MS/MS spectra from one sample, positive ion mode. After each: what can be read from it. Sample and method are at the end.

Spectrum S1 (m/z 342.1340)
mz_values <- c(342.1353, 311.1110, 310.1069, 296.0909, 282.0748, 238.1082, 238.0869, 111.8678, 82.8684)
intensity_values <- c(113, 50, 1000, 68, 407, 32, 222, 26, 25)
annotation <- c("C19H20NO5+ precursor", NA, "C18H16NO4+", "C17H14NO4+", "C16H12NO4+", NA, "C15H12NO2+", NA, NA)
Ion formula probably C19H20NO5+. Elutes at 3.2 min.

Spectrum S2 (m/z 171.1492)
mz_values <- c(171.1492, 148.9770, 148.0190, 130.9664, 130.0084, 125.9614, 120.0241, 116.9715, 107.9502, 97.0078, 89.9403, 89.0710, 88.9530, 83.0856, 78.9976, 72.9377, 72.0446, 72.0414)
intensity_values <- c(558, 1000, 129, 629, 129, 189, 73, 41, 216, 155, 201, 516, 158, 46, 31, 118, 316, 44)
Ion formula probably C9H19N2O+. Some main peaks are unassigned, so the spectrum may be mixed. Elutes at 3.3 min.

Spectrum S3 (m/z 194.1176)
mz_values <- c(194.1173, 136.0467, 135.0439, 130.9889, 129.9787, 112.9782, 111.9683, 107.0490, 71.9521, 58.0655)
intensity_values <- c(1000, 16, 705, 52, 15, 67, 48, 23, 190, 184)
annotation <- c("C11H16NO2+ precursor", NA, "C8H7O2+", NA, NA, NA, NA, NA, NA, "C3H8N+")
Likely formula C11H16NO2 ([M]+, ion C11H16NO2+). Elutes at 3.6 min.
Chance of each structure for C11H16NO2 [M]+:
(4-carboxyphenyl)methyl-trimethylazanium, C[N+](C)(C)Cc1ccc(C(=O)O)cc1, p=48%
(3-carboxyphenyl)methyl-trimethylazanium, C[N+](C)(C)Cc1cccc(C(=O)O)c1, p=3%
none of these, p=49%

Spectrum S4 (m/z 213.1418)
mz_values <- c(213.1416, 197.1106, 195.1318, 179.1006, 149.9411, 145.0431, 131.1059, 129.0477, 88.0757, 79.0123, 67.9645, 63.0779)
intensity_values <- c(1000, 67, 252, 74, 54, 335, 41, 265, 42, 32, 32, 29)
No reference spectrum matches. Formula: undetermined. Precursor loses H2O to 195.1318. Elutes at 3.6 min.

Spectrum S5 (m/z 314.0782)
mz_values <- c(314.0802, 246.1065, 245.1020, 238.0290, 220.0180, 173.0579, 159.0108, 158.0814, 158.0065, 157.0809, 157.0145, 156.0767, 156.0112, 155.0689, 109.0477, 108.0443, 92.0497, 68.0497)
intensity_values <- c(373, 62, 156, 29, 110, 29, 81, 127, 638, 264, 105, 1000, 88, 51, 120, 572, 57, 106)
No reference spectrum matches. Formula: undetermined. Elutes at 3.6 min.

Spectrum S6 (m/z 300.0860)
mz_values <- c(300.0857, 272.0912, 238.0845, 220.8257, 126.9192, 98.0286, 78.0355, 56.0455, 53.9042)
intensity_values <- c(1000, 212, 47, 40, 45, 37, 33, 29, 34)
annotation <- c("C16H14NO5+ precursor", "C15H14NO4+", "C15H12NO2+", NA, NA, NA, NA, NA, NA)
Ion formula probably C16H14NO5+. This scan alone may not settle the call. Elutes at 3.7 min.

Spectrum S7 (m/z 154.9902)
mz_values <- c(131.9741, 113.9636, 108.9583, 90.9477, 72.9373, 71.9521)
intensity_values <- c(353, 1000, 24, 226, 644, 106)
Reads as inorganic or metal-containing ion. Elutes at 3.8 min.

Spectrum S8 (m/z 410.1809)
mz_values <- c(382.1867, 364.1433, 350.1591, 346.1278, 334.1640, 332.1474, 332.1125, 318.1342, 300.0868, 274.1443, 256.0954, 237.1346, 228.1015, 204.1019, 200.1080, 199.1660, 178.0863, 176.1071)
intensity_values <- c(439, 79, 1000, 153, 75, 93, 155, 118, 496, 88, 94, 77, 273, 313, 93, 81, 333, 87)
annotation <- c("C19H28NO7+", NA, "C18H24NO6+", "C18H20NO6+", "C18H24NO5+", "C18H22NO5+", "C17H18NO6+", "C17H20NO5+", NA, "C16H20NO3+", NA, "C10H21O6+", "C14H14NO2+", "C12H14NO2+", "C13H14NO+", NA, "C10H12NO2+", "C11H14NO+")
Likely formula C20H27NO8 ([M+H]+, ion C20H28NO8+). Elutes at 3.8 min.

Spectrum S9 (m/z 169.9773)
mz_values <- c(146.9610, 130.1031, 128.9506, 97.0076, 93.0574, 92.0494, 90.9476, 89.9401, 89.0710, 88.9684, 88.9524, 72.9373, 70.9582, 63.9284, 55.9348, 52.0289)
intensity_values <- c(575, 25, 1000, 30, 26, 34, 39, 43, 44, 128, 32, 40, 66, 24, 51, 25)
Reads as inorganic or metal-containing ion. Elutes at 3.8 min.

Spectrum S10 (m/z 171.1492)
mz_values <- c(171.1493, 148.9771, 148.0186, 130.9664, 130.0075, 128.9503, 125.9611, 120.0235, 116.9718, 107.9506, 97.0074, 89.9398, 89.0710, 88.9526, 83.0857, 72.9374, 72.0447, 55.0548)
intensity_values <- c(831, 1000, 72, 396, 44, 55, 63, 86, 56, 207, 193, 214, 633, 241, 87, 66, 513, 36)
Ion formula probably C9H19N2O+. Some main peaks are unassigned, so the spectrum may be mixed. Elutes at 3.8 min.

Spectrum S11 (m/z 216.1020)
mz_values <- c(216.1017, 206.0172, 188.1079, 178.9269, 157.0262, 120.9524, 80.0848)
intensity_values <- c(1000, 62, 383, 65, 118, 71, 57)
annotation <- c("C13H14NO2+ precursor", NA, "C12H14NO+", NA, NA, NA, NA)
Likely formula C13H13NO2 ([M+H]+, ion C13H14NO2+). Elutes at 3.9 min.

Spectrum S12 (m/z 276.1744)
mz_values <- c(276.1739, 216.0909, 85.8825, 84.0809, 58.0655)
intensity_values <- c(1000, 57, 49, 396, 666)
annotation <- c("C20H22N+ precursor", NA, NA, "C5H10N+", "C3H8N+")
Tentatively cyclobenzaprine, CN(C)CCC=C1c2ccccc2C=Cc2ccccc21 (C20H21N, [M+H]+). Likely class: Dibenzocycloheptenes. Elutes at 4.0 min.
Chance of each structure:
cyclobenzaprine, CN(C)CCC=C1c2ccccc2C=Cc2ccccc21 as [M+H]+, p=54%
E-10-Hydroxyamitriptyline, CN(C)CCC=C1c2ccccc2CC(O)c2ccccc21 as [M+H-H2O]+, p=12%
none of these, p=34%

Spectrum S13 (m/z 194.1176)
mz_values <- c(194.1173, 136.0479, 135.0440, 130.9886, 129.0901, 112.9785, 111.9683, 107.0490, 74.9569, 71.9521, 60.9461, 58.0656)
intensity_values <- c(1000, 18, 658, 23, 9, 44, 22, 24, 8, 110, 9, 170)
annotation <- c("C11H16NO2+ precursor", NA, "C8H7O2+", NA, NA, NA, NA, NA, NA, NA, NA, "C3H8N+")
Likely formula C11H16NO2 ([M]+, ion C11H16NO2+). Elutes at 4.1 min.
Chance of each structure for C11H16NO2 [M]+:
(4-carboxyphenyl)methyl-trimethylazanium, C[N+](C)(C)Cc1ccc(C(=O)O)cc1, p=48%
(3-carboxyphenyl)methyl-trimethylazanium, C[N+](C)(C)Cc1cccc(C(=O)O)c1, p=3%
none of these, p=49%

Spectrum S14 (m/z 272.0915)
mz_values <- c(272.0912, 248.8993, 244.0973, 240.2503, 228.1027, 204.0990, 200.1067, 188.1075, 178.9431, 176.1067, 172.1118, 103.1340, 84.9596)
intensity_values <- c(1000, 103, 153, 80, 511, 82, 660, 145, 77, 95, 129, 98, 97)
annotation <- c("C15H14NO4+ precursor", NA, "C14H14NO3+", NA, "C14H14NO2+", NA, "C13H14NO+", "C12H14NO+", NA, NA, "C12H14N+", NA, NA)
Ion formula probably C15H14NO4+. Elutes at 4.2 min.

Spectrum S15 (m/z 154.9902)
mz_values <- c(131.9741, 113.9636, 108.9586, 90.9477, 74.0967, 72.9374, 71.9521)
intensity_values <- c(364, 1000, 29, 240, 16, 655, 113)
Reads as inorganic or metal-containing ion. Elutes at 4.3 min.

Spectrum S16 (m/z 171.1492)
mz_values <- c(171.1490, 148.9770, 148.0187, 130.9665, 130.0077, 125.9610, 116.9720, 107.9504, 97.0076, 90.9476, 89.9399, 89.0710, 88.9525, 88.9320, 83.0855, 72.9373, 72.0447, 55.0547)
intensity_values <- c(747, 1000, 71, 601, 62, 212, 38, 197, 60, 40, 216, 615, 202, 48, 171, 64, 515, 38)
Ion formula probably C9H19N2O+. Some main peaks are unassigned, so the spectrum may be mixed. Elutes at 4.3 min.

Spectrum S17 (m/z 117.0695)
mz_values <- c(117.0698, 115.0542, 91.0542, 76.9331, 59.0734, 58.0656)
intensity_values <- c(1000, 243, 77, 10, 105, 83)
Composition C9H9+; not identified further. Elutes at 4.3 min.

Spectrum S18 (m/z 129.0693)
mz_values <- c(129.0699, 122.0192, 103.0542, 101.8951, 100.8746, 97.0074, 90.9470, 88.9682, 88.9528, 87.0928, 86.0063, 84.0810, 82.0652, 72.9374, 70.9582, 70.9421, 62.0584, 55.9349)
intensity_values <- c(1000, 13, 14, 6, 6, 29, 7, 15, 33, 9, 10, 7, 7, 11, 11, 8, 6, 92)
Ion formula probably C10H9+. May be an in-source fragment. Elutes at 4.4 min.

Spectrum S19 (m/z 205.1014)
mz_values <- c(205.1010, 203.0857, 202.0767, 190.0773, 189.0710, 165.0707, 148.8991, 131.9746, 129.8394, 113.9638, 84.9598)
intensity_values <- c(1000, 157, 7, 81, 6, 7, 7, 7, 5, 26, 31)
Ion formula probably C16H13+. Elutes at 4.4 min.

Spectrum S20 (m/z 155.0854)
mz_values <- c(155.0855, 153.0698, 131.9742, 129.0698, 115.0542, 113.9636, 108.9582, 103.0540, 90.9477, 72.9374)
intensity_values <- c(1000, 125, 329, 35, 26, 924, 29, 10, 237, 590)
Ion formula probably C12H11+. May be an in-source fragment. Some main peaks are unassigned, so the spectrum may be mixed. Elutes at 4.4 min.

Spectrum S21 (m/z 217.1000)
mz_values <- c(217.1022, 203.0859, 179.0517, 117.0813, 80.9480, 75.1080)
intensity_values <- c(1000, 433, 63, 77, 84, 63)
annotation <- c("C17H13+ precursor", "C16H11+", NA, NA, NA, NA)
Ion formula probably C17H13+. This scan alone may not settle the call. Elutes at 4.4 min.

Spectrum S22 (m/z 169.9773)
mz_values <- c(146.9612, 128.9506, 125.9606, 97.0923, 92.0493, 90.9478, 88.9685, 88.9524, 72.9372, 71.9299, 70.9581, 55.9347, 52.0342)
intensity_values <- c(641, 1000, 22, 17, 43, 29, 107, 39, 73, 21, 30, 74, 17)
Reads as inorganic or metal-containing ion. Elutes at 4.5 min.

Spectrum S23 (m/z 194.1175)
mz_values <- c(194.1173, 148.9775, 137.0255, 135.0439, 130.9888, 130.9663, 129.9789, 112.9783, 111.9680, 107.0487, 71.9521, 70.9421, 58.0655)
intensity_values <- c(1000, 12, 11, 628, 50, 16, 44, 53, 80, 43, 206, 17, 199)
annotation <- c("C11H16NO2+ precursor", NA, NA, "C8H7O2+", NA, NA, NA, NA, NA, "C7H7O+", NA, NA, "C3H8N+")
Likely formula C11H16NO2 ([M]+, ion C11H16NO2+). Elutes at 4.6 min.
Chance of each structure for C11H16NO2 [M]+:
(4-carboxyphenyl)methyl-trimethylazanium, C[N+](C)(C)Cc1ccc(C(=O)O)cc1, p=48%
(3-carboxyphenyl)methyl-trimethylazanium, C[N+](C)(C)Cc1cccc(C(=O)O)c1, p=3%
none of these, p=49%

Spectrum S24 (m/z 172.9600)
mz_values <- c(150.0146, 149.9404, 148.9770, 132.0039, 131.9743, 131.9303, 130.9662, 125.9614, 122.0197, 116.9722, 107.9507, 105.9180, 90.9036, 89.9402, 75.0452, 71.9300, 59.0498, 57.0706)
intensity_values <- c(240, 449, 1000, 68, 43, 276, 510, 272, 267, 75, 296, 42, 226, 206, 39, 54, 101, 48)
Reads as inorganic or metal-containing ion. Elutes at 4.6 min.

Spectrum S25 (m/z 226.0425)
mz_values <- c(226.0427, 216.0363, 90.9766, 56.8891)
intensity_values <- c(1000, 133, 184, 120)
Reads as inorganic or metal-containing ion. This scan alone may not settle the call. Elutes at 4.7 min.

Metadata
Acquired on: Q Exactive
Preparation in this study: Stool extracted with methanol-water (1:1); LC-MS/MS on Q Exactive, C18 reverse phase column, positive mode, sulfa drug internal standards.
This injection: material: six sulfonamide standard mix; run type: standard; method: C18 reverse phase, positive mode, Q Exactive
Project: ONR Primary - Stool
Accession: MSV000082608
